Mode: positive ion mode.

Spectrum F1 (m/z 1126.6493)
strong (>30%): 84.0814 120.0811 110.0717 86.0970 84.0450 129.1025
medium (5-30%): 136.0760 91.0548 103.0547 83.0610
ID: Small ions: 120.0811 C8H10N+, 110.0717 C5H8N3+, 103.0547 C8H7+, 91.0548 C7H7+, 86.0970 C5H12N+, 84.0814 C5H10N+, 84.0450 C4H6NO+, 83.0610 C4H7N2+. RT = 2.5 min

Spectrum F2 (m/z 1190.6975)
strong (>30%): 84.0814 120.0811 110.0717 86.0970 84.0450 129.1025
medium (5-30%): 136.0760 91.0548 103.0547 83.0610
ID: Small ions: 120.0811 C8H10N+, 110.0717 C5H8N3+, 103.0547 C8H7+, 91.0548 C7H7+, 86.0970 C5H12N+, 84.0814 C5H10N+, 84.0450 C4H6NO+, 83.0610 C4H7N2+. RT = 2.5 min

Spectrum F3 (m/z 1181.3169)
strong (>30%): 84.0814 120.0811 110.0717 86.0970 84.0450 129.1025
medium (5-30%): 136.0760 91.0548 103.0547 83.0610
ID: Small ions: 120.0811 C8H10N+, 110.0717 C5H8N3+, 103.0547 C8H7+, 91.0548 C7H7+, 86.0970 C5H12N+, 84.0814 C5H10N+, 84.0450 C4H6NO+, 83.0610 C4H7N2+. RT = 2.5 min

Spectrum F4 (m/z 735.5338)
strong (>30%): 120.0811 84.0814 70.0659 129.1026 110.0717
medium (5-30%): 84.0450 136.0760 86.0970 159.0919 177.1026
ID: Small ions: 159.0919 C10H11N2+, 120.0811 C8H10N+, 110.0717 C5H8N3+, 86.0970 C5H12N+, 84.0814 C5H10N+, 84.0450 C4H6NO+, 70.0659 C4H8N+. RT = 2.5 min

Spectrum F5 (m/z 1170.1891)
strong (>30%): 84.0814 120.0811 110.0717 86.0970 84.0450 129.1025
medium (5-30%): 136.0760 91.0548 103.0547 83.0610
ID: Small ions: 120.0811 C8H10N+, 110.0717 C5H8N3+, 103.0547 C8H7+, 91.0548 C7H7+, 86.0970 C5H12N+, 84.0814 C5H10N+, 84.0450 C4H6NO+, 83.0610 C4H7N2+. RT = 2.5 min

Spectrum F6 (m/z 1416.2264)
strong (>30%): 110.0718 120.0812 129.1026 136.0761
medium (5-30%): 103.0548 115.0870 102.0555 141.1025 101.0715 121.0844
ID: Small ions: 120.0812 C8H10N+, 115.0870 C5H11N2O+, 110.0718 C5H8N3+, 103.0548 C8H7+, 102.0555 C4H8NO2+, 101.0715 C4H9N2O+. RT = 2.5 min

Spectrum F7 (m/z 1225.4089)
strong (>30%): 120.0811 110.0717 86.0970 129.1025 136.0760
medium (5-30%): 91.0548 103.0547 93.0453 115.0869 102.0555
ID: Small ions: 120.0811 C8H10N+, 115.0869 C5H11N2O+, 110.0717 C5H8N3+, 103.0547 C8H7+, 102.0555 C4H8NO2+, 93.0453 C5H5N2+, 91.0548 C7H7+, 86.0970 C5H12N+. RT = 2.5 min

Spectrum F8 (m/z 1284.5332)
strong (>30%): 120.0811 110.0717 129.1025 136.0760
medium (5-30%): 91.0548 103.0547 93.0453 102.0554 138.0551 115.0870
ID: Small ions: 120.0811 C8H10N+, 115.0870 C5H11N2O+, 110.0717 C5H8N3+, 103.0547 C8H7+, 102.0554 C4H8NO2+, 93.0453 C5H5N2+, 91.0548 C7H7+. RT = 2.5 min

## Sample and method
Sample origin: Mus musculus
Acquired on: Q Exactive Plus
This injection: method: C8 reverse phase, positive polarity, ddMS2, Q Exactive Plus; latitude and longitude as deposited: 35.19 N, 97.44 W; treatment: influenza A virus infection; extract: methanol-water then dichloromethane-methanol; material: plasma; health: influenza
Data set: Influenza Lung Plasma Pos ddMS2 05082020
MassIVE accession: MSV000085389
